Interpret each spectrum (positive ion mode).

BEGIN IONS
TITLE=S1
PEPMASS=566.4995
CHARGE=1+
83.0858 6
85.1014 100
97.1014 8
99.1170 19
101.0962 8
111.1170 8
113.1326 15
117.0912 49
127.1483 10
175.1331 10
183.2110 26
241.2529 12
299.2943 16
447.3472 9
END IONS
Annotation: Likely formula C31H64O7 ([M+NH4]+, ion C31H68NO7+). (p = 0.88). RT = 378 s.
Annotated peaks: m/z 299.2943 C19H39O2+ | m/z 241.2529 C16H33O+ | m/z 183.2110 C13H27+ | m/z 175.1331 C9H19O3+ | m/z 127.1483 C9H19+ | m/z 117.0912 C6H13O2+ | m/z 113.1326 C8H17+ | m/z 111.1170 C8H15+ | m/z 101.0962 C6H13O+ | m/z 99.1170 C7H15+ | m/z 97.1014 C7H13+ | m/z 85.1014 C6H13+ | m/z 83.0858 C6H11+

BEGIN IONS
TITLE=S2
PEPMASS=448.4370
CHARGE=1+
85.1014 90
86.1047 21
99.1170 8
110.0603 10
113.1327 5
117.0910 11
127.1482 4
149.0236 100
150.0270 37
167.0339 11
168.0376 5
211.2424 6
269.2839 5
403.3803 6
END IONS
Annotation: Low-mass fragments fit 113.1327 C8H17+, 99.1170 C7H15+, 85.1014 C6H13+. RT = 379 s

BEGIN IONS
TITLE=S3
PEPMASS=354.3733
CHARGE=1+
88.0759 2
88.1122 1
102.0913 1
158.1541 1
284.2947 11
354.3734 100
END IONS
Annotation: [M+H]+ of C23H47NO; probably N-(3-methylbutyl)octadecanamide, CCCCCCCCCCCCCCCCCC(=O)NCCC(C)C or a near isomer. Class: Carboximidic acids and derivatives. (p = 0.76). RT = 379 s.
Annotated peaks: m/z 354.3734 C23H48NO+ precursor | m/z 284.2947 C18H38NO+ | m/z 158.1541 C9H20NO+ | m/z 102.0913 C5H12NO+ | m/z 88.1122 C5H14N+ | m/z 88.0759 C4H10NO+
Candidates for C23H47NO [M+H]+, with the chance of each: N-(3-methylbutyl)octadecanamide, CCCCCCCCCCCCCCCCCC(=O)NCCC(C)C: 0.76 | amylamine-C18:0, CCCCCCCCCCCCCCCCCC(=O)NCCCCC: 0.08 | none of these: 0.16

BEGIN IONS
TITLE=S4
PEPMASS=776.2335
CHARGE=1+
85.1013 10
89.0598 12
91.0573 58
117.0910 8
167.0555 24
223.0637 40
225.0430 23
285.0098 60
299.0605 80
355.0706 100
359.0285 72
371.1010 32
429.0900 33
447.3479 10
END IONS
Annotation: Likely siloxane background ion. (p = 0.95). RT = 381 s

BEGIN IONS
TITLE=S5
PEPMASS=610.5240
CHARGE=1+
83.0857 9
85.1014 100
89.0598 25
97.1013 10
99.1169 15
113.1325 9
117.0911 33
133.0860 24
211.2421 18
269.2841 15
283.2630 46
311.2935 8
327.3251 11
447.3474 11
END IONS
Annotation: Likely formula C33H68O8 ([M+NH4]+, ion C33H72NO8+). A better scan would help confirm this. (p = 0.84). RT = 383 s.
Annotated peaks: m/z 327.3251 C21H43O2+ | m/z 311.2935 C20H39O2+ | m/z 283.2630 C18H35O2+ | m/z 269.2841 C18H37O+ | m/z 211.2421 C15H31+ | m/z 117.0911 C6H13O2+ | m/z 113.1325 C8H17+ | m/z 99.1169 C7H15+ | m/z 97.1013 C7H13+ | m/z 85.1014 C6H13+ | m/z 83.0857 C6H11+
Candidates for C33H68O8 [M+NH4]+, with the chance of each: CCCCCCCCCCCCOCC(C)OCC(C)OCC(C)OCC(C)OCC(C)OCC(C)OCC(C)O (in silico): 0.16 | none of these: 0.84

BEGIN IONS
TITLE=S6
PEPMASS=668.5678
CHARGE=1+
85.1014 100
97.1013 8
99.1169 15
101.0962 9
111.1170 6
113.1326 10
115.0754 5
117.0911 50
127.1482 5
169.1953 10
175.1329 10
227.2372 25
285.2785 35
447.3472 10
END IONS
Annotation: Likely formula C36H74O9 ([M+NH4]+, ion C36H78NO9+). Class: Organooxygen compounds. A better scan would help confirm this. (p = 0.84). RT = 387 s.
Annotated peaks: m/z 285.2785 C18H37O2+ | m/z 227.2372 C15H31O+ | m/z 175.1329 C9H19O3+ | m/z 169.1953 C12H25+ | m/z 127.1482 C9H19+ | m/z 117.0911 C6H13O2+ | m/z 115.0754 C6H11O2+ | m/z 113.1326 C8H17+ | m/z 111.1170 C8H15+ | m/z 101.0962 C6H13O+ | m/z 99.1169 C7H15+ | m/z 97.1013 C7H13+ | m/z 85.1014 C6H13+

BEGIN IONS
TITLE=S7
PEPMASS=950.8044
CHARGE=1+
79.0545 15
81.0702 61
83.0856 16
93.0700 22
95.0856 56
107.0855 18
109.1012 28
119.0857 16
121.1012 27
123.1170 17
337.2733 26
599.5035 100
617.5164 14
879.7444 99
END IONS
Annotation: Tentative composition C57H108NO9+. (p = 0.75). RT = 387 s.
Annotated peaks: m/z 879.7444 C57H99O6+ | m/z 617.5164 C39H69O5+ | m/z 337.2733 C21H37O3+ | m/z 123.1170 C9H15+ | m/z 121.1012 C9H13+ | m/z 119.0857 C9H11+ | m/z 109.1012 C8H13+ | m/z 107.0855 C8H11+ | m/z 95.0856 C7H11+ | m/z 93.0700 C7H9+ | m/z 83.0856 C6H11+ | m/z 81.0702 C6H9+ | m/z 79.0545 C6H7+

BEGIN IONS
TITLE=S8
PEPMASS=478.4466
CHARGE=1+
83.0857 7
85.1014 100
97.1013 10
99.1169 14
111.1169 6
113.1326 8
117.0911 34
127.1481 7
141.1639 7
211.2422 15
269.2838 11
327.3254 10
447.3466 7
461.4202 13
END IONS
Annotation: Likely formula C27H56O5 ([M+NH4]+, ion C27H60NO5+). A better scan would help confirm this. (p = 0.73). RT = 388 s.
Annotated peaks: m/z 461.4202 C27H57O5+ | m/z 211.2422 C15H31+ | m/z 141.1639 C10H21+ | m/z 127.1481 C9H19+ | m/z 117.0911 C6H13O2+ | m/z 113.1326 C8H17+ | m/z 111.1169 C8H15+ | m/z 99.1169 C7H15+ | m/z 97.1013 C7H13+ | m/z 85.1014 C6H13+ | m/z 83.0857 C6H11+

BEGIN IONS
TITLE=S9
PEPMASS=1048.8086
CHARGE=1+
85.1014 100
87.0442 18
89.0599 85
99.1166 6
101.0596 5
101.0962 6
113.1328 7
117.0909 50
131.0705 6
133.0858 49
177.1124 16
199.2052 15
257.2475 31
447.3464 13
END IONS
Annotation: Low-mass fragments fit 113.1328 C8H17+, 99.1166 C7H15+, 89.0599 C4H9O2+, 87.0442 C4H7O2+, 85.1014 C6H13+. Possible markers: 89.0599 (polyethylene glycol unit). RT = 391 s

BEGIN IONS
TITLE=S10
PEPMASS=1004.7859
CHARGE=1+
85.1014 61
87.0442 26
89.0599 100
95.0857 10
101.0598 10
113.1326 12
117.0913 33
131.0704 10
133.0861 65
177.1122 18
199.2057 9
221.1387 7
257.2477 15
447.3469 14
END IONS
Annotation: Low-mass fragments fit 113.1326 C8H17+, 95.0857 C7H11+, 89.0599 C4H9O2+, 87.0442 C4H7O2+, 85.1014 C6H13+. Possible markers: 89.0599 (polyethylene glycol unit). RT = 392 s

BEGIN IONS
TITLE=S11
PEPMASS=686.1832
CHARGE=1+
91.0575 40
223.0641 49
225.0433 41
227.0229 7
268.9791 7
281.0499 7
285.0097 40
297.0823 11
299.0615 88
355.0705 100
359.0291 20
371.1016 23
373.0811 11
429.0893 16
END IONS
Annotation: Likely siloxane background ion. (p = 0.95). RT = 393 s

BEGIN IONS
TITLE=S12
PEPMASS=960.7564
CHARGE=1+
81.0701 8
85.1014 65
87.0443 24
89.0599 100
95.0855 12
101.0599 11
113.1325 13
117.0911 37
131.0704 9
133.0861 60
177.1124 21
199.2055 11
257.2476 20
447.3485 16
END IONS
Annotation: Low-mass fragments fit 113.1325 C8H17+, 95.0855 C7H11+, 89.0599 C4H9O2+, 87.0443 C4H7O2+, 85.1014 C6H13+, 81.0701 C6H9+. Possible markers: 89.0599 (polyethylene glycol unit). RT = 394 s

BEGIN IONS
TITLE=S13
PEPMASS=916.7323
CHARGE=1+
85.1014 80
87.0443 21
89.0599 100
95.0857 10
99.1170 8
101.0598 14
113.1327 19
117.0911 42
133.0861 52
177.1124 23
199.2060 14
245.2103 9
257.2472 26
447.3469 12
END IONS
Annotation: Low-mass fragments fit 113.1327 C8H17+, 99.1170 C7H15+, 95.0857 C7H11+, 89.0599 C4H9O2+, 87.0443 C4H7O2+, 85.1014 C6H13+. Possible markers: 89.0599 (polyethylene glycol unit). RT = 397 s

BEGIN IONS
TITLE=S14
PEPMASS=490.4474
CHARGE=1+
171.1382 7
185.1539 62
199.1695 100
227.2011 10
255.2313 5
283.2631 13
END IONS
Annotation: Candidate ion formulas, none certain: C28H60NO5+, score 0.73. Top candidate: [M+NH4]+ of C28H56O5. If C28H60NO5+: fragment formulas: 255.2313 C16H31O2+, 227.2011 C14H27O2+, 199.1695 C12H23O2+, 185.1539 C11H21O2+, 171.1382 C10H19O2+. RT = 398 s

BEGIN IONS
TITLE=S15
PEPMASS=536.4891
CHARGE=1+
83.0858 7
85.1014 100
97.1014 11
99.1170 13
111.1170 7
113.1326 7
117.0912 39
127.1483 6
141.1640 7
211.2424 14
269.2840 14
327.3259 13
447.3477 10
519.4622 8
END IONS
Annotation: Likely formula C30H62O6 ([M+NH4]+, ion C30H66NO6+). A better scan would help confirm this. (p = 0.73). RT = 398 s.
Annotated peaks: m/z 519.4622 C30H63O6+ | m/z 269.2840 C18H37O+ | m/z 211.2424 C15H31+ | m/z 141.1640 C10H21+ | m/z 127.1483 C9H19+ | m/z 117.0912 C6H13O2+ | m/z 113.1326 C8H17+ | m/z 111.1170 C8H15+ | m/z 99.1170 C7H15+ | m/z 97.1014 C7H13+ | m/z 85.1014 C6H13+ | m/z 83.0858 C6H11+
Candidates for C30H62O6 [M+NH4]+, with the chance of each: CCCCCCCCCCOCCOCCOCCOCCOCCOCCCCCCCCCC: 0.18 | CCCCCCCCCCCCCCCCCCCCOCCOCCOCCOCCOCCO (in silico): 0.07 | none of these: 0.75

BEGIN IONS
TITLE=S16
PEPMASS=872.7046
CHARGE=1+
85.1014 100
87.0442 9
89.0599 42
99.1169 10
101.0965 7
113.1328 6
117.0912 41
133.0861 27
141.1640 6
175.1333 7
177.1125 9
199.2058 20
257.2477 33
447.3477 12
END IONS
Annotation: Tentative composition C46H98NO13+. (p = 0.58). RT = 399 s.
Annotated peaks: m/z 447.3477 C28H47O4+ | m/z 257.2477 C16H33O2+ | m/z 199.2058 C13H27O+ | m/z 175.1333 C9H19O3+ | m/z 141.1640 C10H21+ | m/z 117.0912 C6H13O2+ | m/z 113.1328 C8H17+ | m/z 101.0965 C6H13O+ | m/z 99.1169 C7H15+ | m/z 87.0442 C4H7O2+ | m/z 85.1014 C6H13+
Candidates for C46H94O13 [M+NH4]+, with the chance of each: CCCCCCCCCCCCCOCC(C)OCC(C)OCC(C)OCC(C)OCC(C)OCC(C)OCC(C)OCC(C)OCC(C)OCCOCCOCCO (in silico): 0.15 | none of these: 0.85

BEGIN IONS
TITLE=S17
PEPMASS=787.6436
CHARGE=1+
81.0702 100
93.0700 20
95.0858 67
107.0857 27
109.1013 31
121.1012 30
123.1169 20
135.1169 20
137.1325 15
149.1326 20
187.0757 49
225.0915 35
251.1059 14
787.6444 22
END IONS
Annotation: Likely formula C56H82O2 ([M+H]+, ion C56H83O2+). (p = 0.82). RT = 400 s.
Annotated peaks: m/z 787.6444 C56H83O2+ precursor | m/z 251.1059 C17H15O2+ | m/z 225.0915 C15H13O2+ | m/z 187.0757 C12H11O2+ | m/z 149.1326 C11H17+ | m/z 137.1325 C10H17+ | m/z 135.1169 C10H15+ | m/z 123.1169 C9H15+ | m/z 121.1012 C9H13+ | m/z 109.1013 C8H13+ | m/z 107.0857 C8H11+ | m/z 95.0858 C7H11+ | m/z 93.0700 C7H9+ | m/z 81.0702 C6H9+
Candidates for C56H82O2 [M+H]+, with the chance of each: beta-dihydromenaquinone-9, CC(C)=CCCC(C)=CCCC(C)=CCCC(C)=CCCC(C)=CCCC(C)=CCCC(C)=CCCC(C)CCCC(C)=CCC1=C(C)C(=O)c2ccccc2C1=O: 0.16 | none of these: 0.84

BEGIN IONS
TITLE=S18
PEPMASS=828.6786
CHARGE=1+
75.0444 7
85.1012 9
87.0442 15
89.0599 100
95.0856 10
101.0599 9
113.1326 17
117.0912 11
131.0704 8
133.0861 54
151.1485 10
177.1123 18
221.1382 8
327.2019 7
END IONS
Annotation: Tentative composition C44H94NO12+. A better scan would help confirm this. (p = 0.67). RT = 401 s.
Annotated peaks: m/z 327.2019 C14H31O8+ | m/z 151.1485 C11H19+ | m/z 131.0704 C6H11O3+ | m/z 117.0912 C6H13O2+ | m/z 113.1326 C8H17+ | m/z 101.0599 C5H9O2+ | m/z 95.0856 C7H11+ | m/z 87.0442 C4H7O2+ | m/z 85.1012 C6H13+ | m/z 75.0444 C3H7O2+

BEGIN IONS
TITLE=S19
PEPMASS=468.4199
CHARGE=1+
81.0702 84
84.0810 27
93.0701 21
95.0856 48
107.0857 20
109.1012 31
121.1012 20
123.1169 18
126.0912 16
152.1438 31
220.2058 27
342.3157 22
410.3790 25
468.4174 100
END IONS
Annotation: Likely formula C32H53NO ([M+H]+, ion C32H54NO+). Class: Prenol lipids. (p = 0.85). RT = 401 s.
Annotated peaks: m/z 468.4174 C32H54NO+ precursor | m/z 410.3790 C29H48N+ | m/z 342.3157 C24H40N+ | m/z 220.2058 C15H26N+ | m/z 152.1438 C10H18N+ | m/z 126.0912 C7H12NO+ | m/z 123.1169 C9H15+ | m/z 121.1012 C9H13+ | m/z 109.1012 C8H13+ | m/z 107.0857 C8H11+ | m/z 95.0856 C7H11+ | m/z 93.0701 C7H9+ | m/z 84.0810 C5H10N+ | m/z 81.0702 C6H9+

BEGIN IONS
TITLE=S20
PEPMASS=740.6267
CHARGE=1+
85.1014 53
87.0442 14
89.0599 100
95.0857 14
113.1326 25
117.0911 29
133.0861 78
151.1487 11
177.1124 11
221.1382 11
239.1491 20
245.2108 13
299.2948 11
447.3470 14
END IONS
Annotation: Low-mass fragments fit 151.1487 C11H19+, 113.1326 C8H17+, 95.0857 C7H11+, 89.0599 C4H9O2+, 87.0442 C4H7O2+, 85.1014 C6H13+. Possible markers: 89.0599 (polyethylene glycol unit). RT = 406 s

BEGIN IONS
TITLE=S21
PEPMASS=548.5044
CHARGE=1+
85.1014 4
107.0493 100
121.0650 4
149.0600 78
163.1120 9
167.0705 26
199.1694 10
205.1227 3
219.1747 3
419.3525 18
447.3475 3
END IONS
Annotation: Tentatively Irganox 1076, CCCCCCCCCCCCCCCCCCOC(=O)CCc1cc(C(C)(C)C)c(O)c(C(C)(C)C)c1 or a related isomer (C35H62O3, [M+NH4]+). (p = 0.68). RT = 407 s.
Annotated peaks: m/z 419.3525 C27H47O3+ | m/z 199.1694 C12H23O2+ | m/z 167.0705 C9H11O3+ | m/z 163.1120 C11H15O+ | m/z 149.0600 C9H9O2+ | m/z 107.0493 C7H7O+
Candidates for C35H62O3 [M+NH4]+, with the chance of each: Irganox 1076, CCCCCCCCCCCCCCCCCCOC(=O)CCc1cc(C(C)(C)C)c(O)c(C(C)(C)C)c1: 0.68 | none of these: 0.32

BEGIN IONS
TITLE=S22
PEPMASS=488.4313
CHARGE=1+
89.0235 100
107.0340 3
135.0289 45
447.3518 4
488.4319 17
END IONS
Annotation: Likely formula C28H54O5 ([M+NH4]+, ion C28H58NO5+). (p = 0.71). RT = 410 s.
Annotated peaks: m/z 488.4319 C28H58NO5+ precursor | m/z 135.0289 C4H7O5+ | m/z 89.0235 C3H5O3+

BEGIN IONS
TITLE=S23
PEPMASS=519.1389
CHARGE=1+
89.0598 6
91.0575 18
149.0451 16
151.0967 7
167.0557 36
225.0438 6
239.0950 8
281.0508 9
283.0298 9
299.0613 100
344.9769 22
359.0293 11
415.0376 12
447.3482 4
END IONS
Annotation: Likely siloxane background ion. (p = 0.95). RT = 412 s

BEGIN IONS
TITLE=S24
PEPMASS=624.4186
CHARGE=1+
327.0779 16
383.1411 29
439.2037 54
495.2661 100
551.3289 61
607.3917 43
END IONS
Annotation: Tentative composition C38H59NO4P+. (p = 0.64). RT = 412 s.
Annotated peaks: m/z 607.3917 C38H56O4P+ | m/z 551.3289 C34H48O4P+ | m/z 495.2661 C30H40O4P+ | m/z 439.2037 C26H32O4P+ | m/z 383.1411 C22H24O4P+ | m/z 327.0779 C18H16O4P+
Candidates for C38H55O4P [M+NH4]+, with the chance of each: CC(C)(C)c1ccc(OP(=O)(Oc2ccc(C(C)(C)C)cc2C(C)(C)C)Oc2ccc(C(C)(C)C)cc2C(C)(C)C)cc1 (in silico): 0.15 | none of these: 0.85

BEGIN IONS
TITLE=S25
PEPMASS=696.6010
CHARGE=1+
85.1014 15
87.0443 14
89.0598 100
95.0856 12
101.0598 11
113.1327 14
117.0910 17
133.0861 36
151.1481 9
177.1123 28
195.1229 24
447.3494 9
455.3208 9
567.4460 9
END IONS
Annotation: Tentative composition C38H82NO9+. (p = 0.59). RT = 412 s.
Annotated peaks: m/z 567.4460 C30H63O9+ | m/z 455.3208 C22H47O9+ | m/z 195.1229 C8H19O5+ | m/z 151.1481 C11H19+ | m/z 117.0910 C6H13O2+ | m/z 113.1327 C8H17+ | m/z 101.0598 C5H9O2+ | m/z 95.0856 C7H11+ | m/z 87.0443 C4H7O2+ | m/z 85.1014 C6H13+

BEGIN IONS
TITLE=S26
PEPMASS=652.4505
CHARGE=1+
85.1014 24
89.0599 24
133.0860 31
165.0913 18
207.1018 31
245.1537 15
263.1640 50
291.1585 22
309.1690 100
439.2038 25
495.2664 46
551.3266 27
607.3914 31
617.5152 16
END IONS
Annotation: Precursor loses C2H7N to 607.3914. Low-mass fragments fit 89.0599 C4H9O2+, 85.1014 C6H13+. Possible markers: 89.0599 (polyethylene glycol unit). RT = 413 s

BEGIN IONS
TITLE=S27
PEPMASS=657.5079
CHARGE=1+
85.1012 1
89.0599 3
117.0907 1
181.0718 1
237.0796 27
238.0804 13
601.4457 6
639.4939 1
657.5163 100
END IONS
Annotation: Precursor loses C4H8 to 601.4457. Low-mass fragments fit 89.0599 C4H9O2+. RT = 413 s

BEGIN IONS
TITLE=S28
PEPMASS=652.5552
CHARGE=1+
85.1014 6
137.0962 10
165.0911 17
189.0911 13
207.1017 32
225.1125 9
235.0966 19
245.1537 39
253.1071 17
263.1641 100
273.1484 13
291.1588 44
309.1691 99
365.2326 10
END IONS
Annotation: Low-mass fragments fit 85.1014 C6H13+. Candidate ion formulas, none certain: C39H74NO6+, score 0.24. RT = 418 s

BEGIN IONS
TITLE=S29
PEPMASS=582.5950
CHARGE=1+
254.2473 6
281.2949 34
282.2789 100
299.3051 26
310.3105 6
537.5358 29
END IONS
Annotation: Tentatively N-[2-(hexadecanoylamino)ethyl]octadecanamide, CCCCCCCCCCCCCCCCCC(=O)NCCNC(=O)CCCCCCCCCCCCCCC or a related isomer (C36H72N2O2, [M+NH4]+). (p = 0.64). RT = 420 s.
Annotated peaks: m/z 537.5358 C34H69N2O2+ | m/z 310.3105 C20H40NO+ | m/z 299.3051 C18H39N2O+ | m/z 282.2789 C18H36NO+ | m/z 281.2949 C18H37N2+ | m/z 254.2473 C16H32NO+
Candidates for C36H72N2O2 [M+NH4]+, with the chance of each: N-[2-(hexadecanoylamino)ethyl]octadecanamide, CCCCCCCCCCCCCCCCCC(=O)NCCNC(=O)CCCCCCCCCCCCCCC: 0.64 | none of these: 0.36

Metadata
Species: Amycolatopsis
MS platform: Q-Exactive
Study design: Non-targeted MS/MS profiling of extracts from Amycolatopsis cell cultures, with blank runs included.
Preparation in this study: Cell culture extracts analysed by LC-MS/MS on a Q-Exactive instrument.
Run details: method: Q-Exactive LC-MS/MS; material: cell culture extract
Dataset: Amycolatopsis Extracts
